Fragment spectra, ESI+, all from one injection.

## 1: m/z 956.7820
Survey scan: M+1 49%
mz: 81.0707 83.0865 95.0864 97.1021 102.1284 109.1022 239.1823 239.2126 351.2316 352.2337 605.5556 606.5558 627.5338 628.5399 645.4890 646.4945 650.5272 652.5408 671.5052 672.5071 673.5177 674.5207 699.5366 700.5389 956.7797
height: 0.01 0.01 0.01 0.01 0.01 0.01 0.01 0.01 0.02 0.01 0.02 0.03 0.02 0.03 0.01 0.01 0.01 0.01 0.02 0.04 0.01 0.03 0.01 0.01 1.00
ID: Composition C61H104NaO6+; not identified further. The selected precursor is its M+1 isotope peak. Retention 1013 s. Collision energy 25.

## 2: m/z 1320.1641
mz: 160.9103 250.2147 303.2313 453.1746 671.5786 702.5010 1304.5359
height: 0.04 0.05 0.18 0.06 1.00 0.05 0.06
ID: Composition C90H152NaO4+; not identified further. This ion alone may not settle the call. Some main peaks are unassigned, so the spectrum may be mixed. Retention 1021 s. Collision energy 25.

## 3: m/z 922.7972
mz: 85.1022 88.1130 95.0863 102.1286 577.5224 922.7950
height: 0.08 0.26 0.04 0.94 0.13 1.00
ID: Composition C58H106NaO6+; not identified further. The selected precursor is its M+1 isotope peak. The spectrum may be mixed. Retention 1036 s. Collision energy 25.

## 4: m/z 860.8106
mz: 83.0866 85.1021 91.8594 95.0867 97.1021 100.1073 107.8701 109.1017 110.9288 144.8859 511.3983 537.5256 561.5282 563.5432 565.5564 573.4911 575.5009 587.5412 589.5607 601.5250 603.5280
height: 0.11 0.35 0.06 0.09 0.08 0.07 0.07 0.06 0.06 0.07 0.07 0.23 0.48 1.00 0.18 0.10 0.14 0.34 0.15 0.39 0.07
ion: [C6H11+] [C6H13+] - [C7H11+] [C7H13+] - - [C8H13+] - - - - [C37H69O3+] [C37H71O3+] - - - - [C39H73O3+] - -
ID: Likely formula C55H102O5 ([M+NH4]+, ion C55H106NO5+). A better scan would help confirm this. The spectrum may be mixed. Retention 1036 s. Collision energy 25.

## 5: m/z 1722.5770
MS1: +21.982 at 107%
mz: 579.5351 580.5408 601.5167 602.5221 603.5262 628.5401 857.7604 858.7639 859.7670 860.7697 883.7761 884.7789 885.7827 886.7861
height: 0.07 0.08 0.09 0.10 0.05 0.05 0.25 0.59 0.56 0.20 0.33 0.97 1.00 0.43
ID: Tentative composition C110H209O12+. This ion alone may not settle the call. Some main peaks are unassigned, so the spectrum may be mixed. Retention 1043 s. Collision energy 25.

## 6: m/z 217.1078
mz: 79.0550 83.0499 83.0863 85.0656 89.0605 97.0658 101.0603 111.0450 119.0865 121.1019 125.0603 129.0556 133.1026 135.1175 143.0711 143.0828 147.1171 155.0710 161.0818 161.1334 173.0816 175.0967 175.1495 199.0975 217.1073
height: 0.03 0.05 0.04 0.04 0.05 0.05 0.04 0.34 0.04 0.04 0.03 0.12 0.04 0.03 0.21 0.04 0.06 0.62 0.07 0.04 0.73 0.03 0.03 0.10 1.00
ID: Precursor loses H2O to 199.0975. Small ions: 143.0711 C7H11O3+, 133.1026 C10H13+, 129.0556 C6H9O3+, 111.0450 C6H7O2+, 101.0603 C5H9O2+, 97.0658 C6H9O+, 89.0605 C4H9O2+, 85.0656 C5H9O+, 83.0863 C6H11+, 83.0499 C5H7O+. Retention 1044 s. Collision energy 25.

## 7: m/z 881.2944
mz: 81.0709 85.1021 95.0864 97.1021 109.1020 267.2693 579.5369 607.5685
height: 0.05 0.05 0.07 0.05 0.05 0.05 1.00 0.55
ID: Small ions: 109.1020 C8H13+, 95.0864 C7H11+. The spectrum may be mixed. Retention 1056 s. Collision energy 25.

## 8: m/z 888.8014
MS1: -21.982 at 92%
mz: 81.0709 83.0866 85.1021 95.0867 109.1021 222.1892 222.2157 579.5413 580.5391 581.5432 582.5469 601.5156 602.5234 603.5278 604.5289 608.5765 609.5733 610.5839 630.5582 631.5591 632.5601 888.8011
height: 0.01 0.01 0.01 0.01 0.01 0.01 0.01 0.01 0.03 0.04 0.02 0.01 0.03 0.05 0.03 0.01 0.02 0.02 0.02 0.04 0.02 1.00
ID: Small ions: 109.1021 C8H13+, 95.0867 C7H11+, 85.1021 C6H13+, 83.0866 C6H11+, 81.0709 C6H9+. Retention 1056 s. Collision energy 25.

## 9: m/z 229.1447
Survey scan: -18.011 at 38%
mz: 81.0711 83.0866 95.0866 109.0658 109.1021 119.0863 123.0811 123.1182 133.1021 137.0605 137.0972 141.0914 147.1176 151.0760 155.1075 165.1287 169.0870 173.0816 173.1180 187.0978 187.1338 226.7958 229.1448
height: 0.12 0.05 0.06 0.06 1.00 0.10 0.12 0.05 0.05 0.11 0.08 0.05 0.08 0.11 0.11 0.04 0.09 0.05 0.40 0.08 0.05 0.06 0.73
ion: [C6H9+] [C6H11+] [C7H11+] [C7H9O+] [C8H13+] [C9H11+] [C8H11O+] [C9H15+] [C10H13+] - [C9H13O+] [C8H13O2+] [C11H15+] [C9H11O2+] [C9H15O2+] [C11H17O+] [C9H13O3+] [C8H13O4+] [C9H17O3+] [C9H15O4+] [C10H19O3+] - [precursor]
ID: Likely formula C12H20O4 ([M+H]+, ion C12H21O4+). Retention 1071 s. Collision energy 25.

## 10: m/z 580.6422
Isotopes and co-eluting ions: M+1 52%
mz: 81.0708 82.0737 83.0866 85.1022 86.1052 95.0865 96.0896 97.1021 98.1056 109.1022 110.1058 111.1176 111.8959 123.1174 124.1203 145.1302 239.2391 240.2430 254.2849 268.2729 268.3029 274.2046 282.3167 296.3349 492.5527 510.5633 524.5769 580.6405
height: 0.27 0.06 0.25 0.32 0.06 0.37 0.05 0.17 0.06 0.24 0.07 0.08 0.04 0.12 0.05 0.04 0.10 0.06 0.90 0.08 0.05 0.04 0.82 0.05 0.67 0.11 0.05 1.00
ion: [C6H9+] - [C6H11+] [C6H13+] - [C7H11+] - [C7H13+] - [C8H13+] - [C8H15+] - [C9H15+] - - [C16H31O+] - - - [C18H38N+] - - - [C34H70N+] [C34H72NO+] - [precursor]
ID: Composition C39H82NO+; not identified further. A better scan would help confirm this. Retention 1075 s. Collision energy 25.

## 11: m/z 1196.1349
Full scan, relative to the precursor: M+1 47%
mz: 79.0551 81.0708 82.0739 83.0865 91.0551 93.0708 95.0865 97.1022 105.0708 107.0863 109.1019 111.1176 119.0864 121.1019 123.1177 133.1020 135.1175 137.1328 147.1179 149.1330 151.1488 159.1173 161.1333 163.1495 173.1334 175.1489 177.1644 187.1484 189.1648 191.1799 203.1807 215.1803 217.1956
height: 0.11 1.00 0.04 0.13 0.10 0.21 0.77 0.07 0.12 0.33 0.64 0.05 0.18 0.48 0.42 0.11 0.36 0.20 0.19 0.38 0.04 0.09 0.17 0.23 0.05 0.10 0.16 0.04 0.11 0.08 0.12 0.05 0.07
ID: Small ions: 173.1334 C13H17+, 163.1495 C12H19+, 161.1333 C12H17+, 147.1179 C11H15+, 135.1175 C10H15+, 133.1020 C10H13+, 123.1177 C9H15+, 121.1019 C9H13+, 119.0864 C9H11+, 111.1176 C8H15+, 109.1019 C8H13+, 107.0863 C8H11+, 105.0708 C8H9+, 97.1022 C7H13+, 95.0865 C7H11+, 93.0708 C7H9+, 91.0551 C7H7+, 83.0865 C6H11+, 81.0708 C6H9+, 79.0551 C6H7+. Retention 1084 s. Collision energy 25.

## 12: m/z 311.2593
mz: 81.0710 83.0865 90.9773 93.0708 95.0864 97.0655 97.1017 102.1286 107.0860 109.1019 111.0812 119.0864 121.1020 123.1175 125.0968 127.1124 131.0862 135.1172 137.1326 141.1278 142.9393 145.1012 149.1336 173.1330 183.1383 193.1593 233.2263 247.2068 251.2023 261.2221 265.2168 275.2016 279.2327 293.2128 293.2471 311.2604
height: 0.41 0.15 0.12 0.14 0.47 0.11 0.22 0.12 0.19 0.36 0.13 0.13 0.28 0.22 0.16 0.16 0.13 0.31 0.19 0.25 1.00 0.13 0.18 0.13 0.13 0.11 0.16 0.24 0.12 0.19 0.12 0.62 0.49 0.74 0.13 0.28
ion: [C6H9+] [C6H11+] - [C7H9+] [C7H11+] [C6H9O+] [C7H13+] - [C8H11+] [C8H13+] [C7H11O+] [C9H11+] [C9H13+] [C9H15+] [C8H13O+] [C8H15O+] [C10H11+] [C10H15+] - [C9H17O+] - - [C11H17+] - - [C13H21O+] - [C17H27O+] [C16H27O2+] - - - - - - [precursor]
ID: Tentative composition C19H35O3+. The call may need more than this one scan. The spectrum may be mixed. Retention 1169 s. Collision energy 25.

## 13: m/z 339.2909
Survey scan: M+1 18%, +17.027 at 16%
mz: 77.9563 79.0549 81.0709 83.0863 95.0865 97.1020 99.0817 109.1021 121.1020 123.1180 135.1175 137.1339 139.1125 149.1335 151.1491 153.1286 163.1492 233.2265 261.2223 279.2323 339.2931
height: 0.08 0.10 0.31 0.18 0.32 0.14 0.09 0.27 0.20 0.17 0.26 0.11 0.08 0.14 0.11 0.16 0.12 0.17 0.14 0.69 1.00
ion: - [C6H7+] [C6H9+] [C6H11+] [C7H11+] [C7H13+] [C6H11O+] [C8H13+] [C9H13+] [C9H15+] [C10H15+] [C10H17+] [C9H15O+] [C11H17+] [C11H19+] [C10H17O+] [C12H19+] - - - [precursor]
ID: Composition C21H39O3+; not identified further. Possibly formed in the source. Retention 1217 s. Collision energy 25.

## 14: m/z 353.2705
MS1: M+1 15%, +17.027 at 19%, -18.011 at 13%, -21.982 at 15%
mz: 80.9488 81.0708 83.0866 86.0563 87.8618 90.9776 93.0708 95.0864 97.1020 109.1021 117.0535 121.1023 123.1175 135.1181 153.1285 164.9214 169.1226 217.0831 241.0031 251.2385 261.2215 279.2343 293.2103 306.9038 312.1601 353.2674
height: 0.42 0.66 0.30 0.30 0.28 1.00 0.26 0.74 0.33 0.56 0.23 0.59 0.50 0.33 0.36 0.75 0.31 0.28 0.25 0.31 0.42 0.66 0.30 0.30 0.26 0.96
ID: Small ions: 153.1285 C10H17O+, 135.1181 C10H15+, 123.1175 C9H15+, 121.1023 C9H13+, 109.1021 C8H13+, 97.1020 C7H13+, 95.0864 C7H11+, 93.0708 C7H9+, 83.0866 C6H11+, 81.0708 C6H9+. Retention 1259 s. Collision energy 25.

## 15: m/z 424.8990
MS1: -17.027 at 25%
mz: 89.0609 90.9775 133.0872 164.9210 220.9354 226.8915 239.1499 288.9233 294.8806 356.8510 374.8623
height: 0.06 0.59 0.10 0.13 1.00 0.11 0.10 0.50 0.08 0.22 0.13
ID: Small ions: 133.0872 C6H13O3+, 89.0609 C4H9O2+. Retention 1338 s. Collision energy 25.

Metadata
Sample origin: Mus musculus
Mass spectrometer: Thermo Q Exactive Plus Orbitrap
Sample metadata: genotype: LBP overexpression knock-in (LBP KI/KI); material: liver; time: 16 weeks; treatment: normal diet; method: positive mode, reversed phase C18; chromatography: Reversed phase; ACQUITY UPLC CSH C18 (100 x 2.1mm,1.7um)
Project: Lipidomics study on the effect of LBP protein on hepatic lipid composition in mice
